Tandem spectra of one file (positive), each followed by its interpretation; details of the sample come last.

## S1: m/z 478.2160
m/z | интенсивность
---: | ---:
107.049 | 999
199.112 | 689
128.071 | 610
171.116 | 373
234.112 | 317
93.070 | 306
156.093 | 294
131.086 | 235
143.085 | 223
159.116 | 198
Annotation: By mass alone: 171.116 C13H15+, 159.116 C12H15+, 143.085 C11H11+, 131.086 C10H11+, 93.070 C7H9+. No confident formula. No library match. RT 6.3 min.

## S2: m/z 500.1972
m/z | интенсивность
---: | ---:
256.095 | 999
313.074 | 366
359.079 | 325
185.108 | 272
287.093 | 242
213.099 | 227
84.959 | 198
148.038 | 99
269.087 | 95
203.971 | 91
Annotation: No confident formula. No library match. RT 6.3 min.

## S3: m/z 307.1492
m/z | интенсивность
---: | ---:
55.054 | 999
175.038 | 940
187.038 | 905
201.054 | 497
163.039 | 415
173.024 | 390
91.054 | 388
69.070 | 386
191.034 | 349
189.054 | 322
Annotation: By mass alone: 91.054 C7H7+, 69.070 C5H9+, 55.054 C4H7+. No confident formula. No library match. RT 6.3 min.

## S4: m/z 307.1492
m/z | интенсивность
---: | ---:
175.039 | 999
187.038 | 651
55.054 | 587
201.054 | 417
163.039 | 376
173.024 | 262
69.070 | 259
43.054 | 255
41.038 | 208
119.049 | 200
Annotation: By mass alone: 69.070 C5H9+, 55.054 C4H7+, 43.054 C3H7+, 41.038 C3H5+. No confident formula. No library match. RT 6.3 min.

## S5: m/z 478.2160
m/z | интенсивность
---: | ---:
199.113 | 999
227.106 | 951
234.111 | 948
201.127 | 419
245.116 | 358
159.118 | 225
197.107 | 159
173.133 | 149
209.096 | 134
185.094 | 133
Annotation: By mass alone: 173.133 C13H17+. Tentative formulas, best first: C19H38NNaO9P+ (97% of fragment height). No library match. RT 6.3 min.

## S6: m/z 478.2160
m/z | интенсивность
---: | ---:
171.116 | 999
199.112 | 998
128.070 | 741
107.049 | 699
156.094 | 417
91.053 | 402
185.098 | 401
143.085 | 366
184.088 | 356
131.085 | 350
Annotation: By mass alone: 171.116 C13H15+, 143.085 C11H11+, 131.085 C10H11+. Tentative formulas, best first: C23H32N3O8+ (91% of fragment height). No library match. RT 6.3 min.

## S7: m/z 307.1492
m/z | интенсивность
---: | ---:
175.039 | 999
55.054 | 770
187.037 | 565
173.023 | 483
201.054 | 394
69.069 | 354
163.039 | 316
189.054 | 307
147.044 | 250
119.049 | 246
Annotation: By mass alone: 55.054 C4H7+. No confident formula. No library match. RT 6.4 min.

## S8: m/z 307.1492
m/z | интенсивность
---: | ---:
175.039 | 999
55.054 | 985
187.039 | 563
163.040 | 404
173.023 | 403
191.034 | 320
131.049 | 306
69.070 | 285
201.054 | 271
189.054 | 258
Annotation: By mass alone: 69.070 C5H9+, 55.054 C4H7+. No confident formula. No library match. RT 6.4 min.

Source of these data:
Organism: Penicillium atrosanguineum
Acquired on: 6545 Q-TOF LC/MS
Preparation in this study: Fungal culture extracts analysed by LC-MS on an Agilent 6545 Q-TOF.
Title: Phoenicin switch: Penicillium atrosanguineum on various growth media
